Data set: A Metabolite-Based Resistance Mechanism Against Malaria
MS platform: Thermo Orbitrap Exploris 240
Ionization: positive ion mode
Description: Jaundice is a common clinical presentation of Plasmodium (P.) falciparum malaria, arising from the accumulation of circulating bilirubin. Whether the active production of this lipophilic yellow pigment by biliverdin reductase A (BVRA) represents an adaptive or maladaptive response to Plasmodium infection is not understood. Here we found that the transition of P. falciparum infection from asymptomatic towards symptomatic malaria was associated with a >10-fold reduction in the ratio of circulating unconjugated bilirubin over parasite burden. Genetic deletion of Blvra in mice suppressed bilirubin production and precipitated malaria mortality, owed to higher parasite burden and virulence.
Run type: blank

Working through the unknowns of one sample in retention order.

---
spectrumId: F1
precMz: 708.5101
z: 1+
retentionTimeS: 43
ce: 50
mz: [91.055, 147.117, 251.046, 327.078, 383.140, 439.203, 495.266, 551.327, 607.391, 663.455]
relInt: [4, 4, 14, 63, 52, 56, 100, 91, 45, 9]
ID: Formula candidates: C44H71NO4P+ 0.30.

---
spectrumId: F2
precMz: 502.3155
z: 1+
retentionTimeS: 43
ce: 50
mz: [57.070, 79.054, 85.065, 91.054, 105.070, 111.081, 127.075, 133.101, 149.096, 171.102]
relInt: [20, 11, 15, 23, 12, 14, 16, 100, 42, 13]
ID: Likely CCCc1ccc(C2OC(C(O)CO)C3OC(c4ccc(CCC)cc4)OC(CCC)C3O2)cc1 (C29H40O6, [M+NH4]+). Likely class: Benzene and substituted derivatives. (p = 0.79).
Peaks: 171.102 C9H15O3+; 149.096 C10H13O+; 133.101 C10H13+; 127.075 C7H11O2+; 111.081 C7H11O+; 105.070 C8H9+; 91.054 C7H7+ benzyl/tropylium; 85.065 C5H9O+; 79.054 C6H7+; 57.070 C4H9+
Chance of each structure for C29H40O6 [M+NH4]+: CCCc1ccc(C2OC(C(O)CO)C3OC(c4ccc(CCC)cc4)OC(CCC)C3O2)cc1 79%; other 21%

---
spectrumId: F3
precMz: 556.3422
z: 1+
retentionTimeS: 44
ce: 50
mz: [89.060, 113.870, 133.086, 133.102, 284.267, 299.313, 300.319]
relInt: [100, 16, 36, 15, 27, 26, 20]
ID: No annotation. The spectrum may be mixed.

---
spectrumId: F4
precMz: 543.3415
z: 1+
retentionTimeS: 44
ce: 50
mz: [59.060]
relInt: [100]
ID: Composition C31H47N2O6+; not identified further. This ion alone may not settle the call. (p = 0.98).
Peaks: 59.060 C2H7N2+

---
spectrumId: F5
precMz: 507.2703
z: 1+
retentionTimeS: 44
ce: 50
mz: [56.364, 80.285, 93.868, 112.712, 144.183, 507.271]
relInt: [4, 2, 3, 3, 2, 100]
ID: Composition C29H40NaO6+; not identified further. This ion alone may not settle the call.

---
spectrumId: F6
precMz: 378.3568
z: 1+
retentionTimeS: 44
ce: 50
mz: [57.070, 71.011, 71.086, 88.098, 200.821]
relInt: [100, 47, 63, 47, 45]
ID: Tentatively 2-[2-(2-pentadecoxyethoxy)ethoxy]ethanol, CCCCCCCCCCCCCCCOCCOCCOCCO or a related isomer (C21H44O4, [M+NH4]+). This scan alone may not settle the call. (p = 0.51).
Peaks: 71.086 C5H11+; 57.070 C4H9+
Chance of each structure for C21H44O4 [M+NH4]+: 2-[2-(2-pentadecoxyethoxy)ethoxy]ethanol, CCCCCCCCCCCCCCCOCCOCCOCCO 26%; other 74%

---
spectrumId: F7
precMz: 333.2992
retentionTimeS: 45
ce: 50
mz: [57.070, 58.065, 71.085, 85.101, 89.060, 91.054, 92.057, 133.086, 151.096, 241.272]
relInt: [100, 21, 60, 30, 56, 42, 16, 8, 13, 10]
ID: Tentatively 2-[2-(2-tridecoxyethoxy)ethoxy]ethanol, CCCCCCCCCCCCCOCCOCCOCCO or a related isomer (C19H40O4, [M+H]+). Likely class: Organooxygen compounds. (p = 0.57).
Peaks: 151.096 C6H15O4+; 91.054 C7H7+; 85.101 C6H13+; 71.085 C5H11+; 57.070 C4H9+
Chance of each structure for C19H40O4 [M+H]+: 2-[2-(2-tridecoxyethoxy)ethoxy]ethanol, CCCCCCCCCCCCCOCCOCCOCCO 57%; 2-[2-[2-(11-methyldodecoxy)ethoxy]ethoxy]ethanol, CC(C)CCCCCCCCCCOCCOCCOCCO 6%; other 37%

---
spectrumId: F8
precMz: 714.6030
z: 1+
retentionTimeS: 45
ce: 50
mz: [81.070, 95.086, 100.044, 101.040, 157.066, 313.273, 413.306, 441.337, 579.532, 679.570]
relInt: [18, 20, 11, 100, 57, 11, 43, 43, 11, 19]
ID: Unknown.

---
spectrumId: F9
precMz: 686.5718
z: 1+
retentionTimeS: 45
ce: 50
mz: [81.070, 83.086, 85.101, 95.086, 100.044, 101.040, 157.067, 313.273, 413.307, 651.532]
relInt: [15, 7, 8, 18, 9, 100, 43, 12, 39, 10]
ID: Not annotated.

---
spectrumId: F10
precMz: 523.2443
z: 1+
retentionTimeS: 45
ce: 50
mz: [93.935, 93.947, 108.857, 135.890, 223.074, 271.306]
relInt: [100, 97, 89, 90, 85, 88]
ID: Composition C29H40KO6+; not identified further. This ion alone may not settle the call. Much of the strong signal is not assigned to this ion.

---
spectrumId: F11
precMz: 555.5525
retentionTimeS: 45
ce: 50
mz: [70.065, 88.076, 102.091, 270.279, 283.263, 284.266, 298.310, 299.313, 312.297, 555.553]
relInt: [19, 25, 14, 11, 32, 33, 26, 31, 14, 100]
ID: Composition C35H72NO3+; not identified further. The selected precursor is its M+1 isotope peak. (p = 0.97)

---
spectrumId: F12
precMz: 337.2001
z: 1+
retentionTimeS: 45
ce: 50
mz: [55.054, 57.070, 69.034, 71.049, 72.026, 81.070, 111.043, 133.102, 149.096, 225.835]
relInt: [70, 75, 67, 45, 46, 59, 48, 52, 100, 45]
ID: Tentative composition C19H29O5+. This spectrum alone may not be enough to confirm it. (p = 0.74).
Peaks: 149.096 C10H13O+; 81.070 C6H9+; 71.049 C4H7O+; 69.034 C4H5O+; 57.070 C4H9+; 55.054 C4H7+

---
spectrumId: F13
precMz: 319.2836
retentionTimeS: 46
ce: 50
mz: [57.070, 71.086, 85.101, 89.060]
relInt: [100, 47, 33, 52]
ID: Likely formula C18H38O4 ([M+H]+, ion C18H39O4+). Likely class: Organooxygen compounds. (p = 0.89).
Peaks: 85.101 C6H13+; 71.086 C5H11+; 57.070 C4H9+
Chance of each structure for C18H38O4 [M+H]+: Triethylene Glycol Monododecyl Ether, CCCCCCCCCCCCOCCOCCOCCO 28%; other 72%

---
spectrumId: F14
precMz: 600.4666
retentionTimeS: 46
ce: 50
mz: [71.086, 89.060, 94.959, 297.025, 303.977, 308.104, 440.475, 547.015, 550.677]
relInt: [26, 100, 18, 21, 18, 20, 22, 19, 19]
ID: Likely Polidocanol, CCCCCCCCCCCCOCCOCCOCCOCCOCCOCCOCCOCCOCCO or a close isomer (C30H62O10, [M+NH4]+).

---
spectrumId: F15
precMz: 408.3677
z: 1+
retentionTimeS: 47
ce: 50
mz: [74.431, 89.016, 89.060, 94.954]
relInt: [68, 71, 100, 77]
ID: Tentative composition C22H50NO5+. This scan alone may not settle the call. Much of the strong signal is not assigned to this ion.

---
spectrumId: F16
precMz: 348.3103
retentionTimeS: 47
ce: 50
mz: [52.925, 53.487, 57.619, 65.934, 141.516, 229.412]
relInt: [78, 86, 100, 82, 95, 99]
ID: Tentative composition C19H42NO4+. This scan alone may not settle the call. Much of the strong signal is not assigned to this ion.

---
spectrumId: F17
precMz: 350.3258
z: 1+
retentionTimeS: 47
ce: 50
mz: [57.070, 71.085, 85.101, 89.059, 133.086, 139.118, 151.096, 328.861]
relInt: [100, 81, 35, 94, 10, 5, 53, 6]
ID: Tentatively 2-[2-(2-tridecoxyethoxy)ethoxy]ethanol, CCCCCCCCCCCCCOCCOCCOCCO or a related isomer (C19H40O4, [M+NH4]+). Likely class: Organooxygen compounds. (p = 0.57).
Peaks: 151.096 C6H15O4+; 85.101 C6H13+; 71.085 C5H11+; 57.070 C4H9+
Chance of each structure for C19H40O4 [M+NH4]+: 2-[2-(2-tridecoxyethoxy)ethoxy]ethanol, CCCCCCCCCCCCCOCCOCCOCCO 57%; 2-[2-[2-(11-methyldodecoxy)ethoxy]ethoxy]ethanol, CC(C)CCCCCCCCCCOCCOCCOCCO 7%; other 36%

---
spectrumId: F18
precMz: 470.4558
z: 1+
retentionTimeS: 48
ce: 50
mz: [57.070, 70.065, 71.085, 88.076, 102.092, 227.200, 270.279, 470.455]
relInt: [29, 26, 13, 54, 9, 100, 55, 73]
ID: Tentative composition C29H60NO3+. Likely class: Fatty Acyls. (p = 0.82).
Peaks: 470.455 C29H60NO3+ (precursor); 270.279 C17H36NO+; 227.200 C14H27O2+; 102.092 C5H12NO+; 88.076 C4H10NO+; 71.085 C5H11+; 70.065 C4H8N+; 57.070 C4H9+

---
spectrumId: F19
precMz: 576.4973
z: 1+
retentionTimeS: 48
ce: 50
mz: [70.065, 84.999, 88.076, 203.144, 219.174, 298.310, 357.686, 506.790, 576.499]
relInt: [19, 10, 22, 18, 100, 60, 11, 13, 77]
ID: Formula candidates: C36H66NO4+ 0.85. If C36H66NO4+: peaks explained: 298.310 C19H40NO+, 219.174 C15H23O+.

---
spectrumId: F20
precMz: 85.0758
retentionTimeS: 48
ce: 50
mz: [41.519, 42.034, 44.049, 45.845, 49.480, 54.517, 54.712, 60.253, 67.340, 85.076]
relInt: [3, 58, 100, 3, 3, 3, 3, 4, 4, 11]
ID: Composition C4H9N2+; not identified further. (p = 0.98).
Peaks: 85.076 C4H9N2+ (precursor); 44.049 C2H6N+ loss of C2H3N; 42.034 C2H4N+ loss of C2H5N

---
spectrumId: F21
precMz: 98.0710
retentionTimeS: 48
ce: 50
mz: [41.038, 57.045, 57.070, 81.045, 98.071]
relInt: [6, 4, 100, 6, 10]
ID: Composition C4H8N3+; not identified further. This scan alone may not settle the call. Much of the strong signal is not assigned to this ion. The spectrum may be mixed.

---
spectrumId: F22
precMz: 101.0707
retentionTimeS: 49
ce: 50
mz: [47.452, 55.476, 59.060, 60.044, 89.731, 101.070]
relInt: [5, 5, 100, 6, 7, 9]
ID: Likely formula C4H8N2O ([M+H]+, ion C4H9N2O+). Likely class: Carboxylic acids and derivatives. (p = 0.98).
Peaks: 101.070 C4H9N2O+ (precursor); 60.044 C2H6NO+ loss of C2H3N; 59.060 C2H7N2+ loss of C2H2O

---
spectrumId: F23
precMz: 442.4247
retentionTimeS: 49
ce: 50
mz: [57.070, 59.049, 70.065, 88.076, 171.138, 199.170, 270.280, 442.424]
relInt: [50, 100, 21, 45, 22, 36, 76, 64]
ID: Tentative composition C27H56NO3+. (p = 0.79) The spectrum may be mixed.
Peaks: 442.424 C27H56NO3+ (precursor); 199.170 C12H23O2+; 171.138 C10H19O2+; 88.076 C4H10NO+; 70.065 C4H8N+; 59.049 C3H7O+; 57.070 C4H9+

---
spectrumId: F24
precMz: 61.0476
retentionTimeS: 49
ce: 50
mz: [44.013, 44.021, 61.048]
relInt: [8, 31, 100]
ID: Composition C2H6NO+; not identified further. The selected precursor is its M+1 isotope peak. The spectrum may be mixed.

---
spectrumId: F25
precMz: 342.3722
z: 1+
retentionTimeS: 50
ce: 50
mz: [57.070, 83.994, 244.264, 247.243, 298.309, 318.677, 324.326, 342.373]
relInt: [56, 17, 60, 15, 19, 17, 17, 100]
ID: Tentative composition C22H48NO+. This scan alone may not settle the call. (p = 0.89).
Peaks: 342.373 C22H48NO+ (precursor); 244.264 C15H34NO+ loss of C7H14; 57.070 C4H9+

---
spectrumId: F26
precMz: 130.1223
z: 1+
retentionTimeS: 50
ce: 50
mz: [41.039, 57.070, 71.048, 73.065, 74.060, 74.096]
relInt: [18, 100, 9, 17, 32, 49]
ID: Likely formula C7H15NO ([M+H]+, ion C7H16NO+). (p = 0.82) The spectrum may be mixed.
Peaks: 74.096 C4H12N+ loss of C3H4O; 74.060 C3H8NO+ loss of C4H8; 73.065 C4H9O+ loss of C3H7N; 71.048 C4H7O+ loss of C3H9N; 57.070 C4H9+ loss of C3H7NO; 41.039 C3H5+ loss of C4H11NO

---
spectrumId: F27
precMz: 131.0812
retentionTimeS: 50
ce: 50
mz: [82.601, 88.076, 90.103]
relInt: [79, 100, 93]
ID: Composition C5H11N2O2+; not identified further. This scan alone may not settle the call. The spectrum may be mixed.

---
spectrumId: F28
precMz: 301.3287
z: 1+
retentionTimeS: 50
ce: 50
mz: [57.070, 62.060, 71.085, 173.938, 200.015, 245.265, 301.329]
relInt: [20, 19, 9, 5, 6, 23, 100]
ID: Likely formula C19H41NO ([M+H]+, ion C19H42NO+). The selected precursor is its M+1 isotope peak. (p = 0.87)

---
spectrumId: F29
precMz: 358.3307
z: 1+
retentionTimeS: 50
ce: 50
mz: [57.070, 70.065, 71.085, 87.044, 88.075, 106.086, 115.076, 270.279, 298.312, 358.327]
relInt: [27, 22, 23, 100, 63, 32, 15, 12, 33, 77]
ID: Unassigned.

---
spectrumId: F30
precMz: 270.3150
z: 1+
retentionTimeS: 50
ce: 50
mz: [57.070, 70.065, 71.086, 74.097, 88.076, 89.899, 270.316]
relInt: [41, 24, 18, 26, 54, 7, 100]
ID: Composition C18H40N+; not identified further. Likely class: Organonitrogen compounds. (p = 0.95) The spectrum may be mixed.
Peaks: 270.316 C18H40N+ (precursor); 74.097 C4H12N+; 71.086 C5H11+; 57.070 C4H9+

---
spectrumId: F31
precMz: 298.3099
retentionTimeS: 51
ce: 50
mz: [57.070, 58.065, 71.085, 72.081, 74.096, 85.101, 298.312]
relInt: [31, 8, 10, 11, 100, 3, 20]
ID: Tentatively N,N-diethylpentadecanamide, CCCCCCCCCCCCCCC(=O)N(CC)CC or a related isomer (C19H39NO, [M+H]+). Likely class: Fatty Acyls. (p = 0.51) The spectrum may be mixed.
Peaks: 298.312 C19H40NO+ (precursor); 74.096 C4H12N+; 72.081 C4H10N+; 71.085 C5H11+; 58.065 C3H8N+; 57.070 C4H9+
Chance of each structure for C19H39NO [M+H]+: N,N-diethylpentadecanamide, CCCCCCCCCCCCCCC(=O)N(CC)CC 38%; other 62%

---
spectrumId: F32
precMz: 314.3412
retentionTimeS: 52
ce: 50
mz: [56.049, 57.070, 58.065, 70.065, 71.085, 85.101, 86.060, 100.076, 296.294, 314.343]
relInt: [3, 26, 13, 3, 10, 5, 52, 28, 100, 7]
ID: Composition C20H44NO+; not identified further. May be an in-source fragment. The spectrum may be mixed.

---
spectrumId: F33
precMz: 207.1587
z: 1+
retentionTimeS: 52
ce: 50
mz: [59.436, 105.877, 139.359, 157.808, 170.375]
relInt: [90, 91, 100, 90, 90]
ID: Composition C10H23O4+; not identified further. This scan alone may not settle the call. Much of the strong signal is not assigned to this ion.

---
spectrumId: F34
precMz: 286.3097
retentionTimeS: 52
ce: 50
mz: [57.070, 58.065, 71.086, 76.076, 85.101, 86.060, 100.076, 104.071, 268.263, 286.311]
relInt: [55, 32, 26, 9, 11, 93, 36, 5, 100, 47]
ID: Unassigned. The spectrum may be mixed.
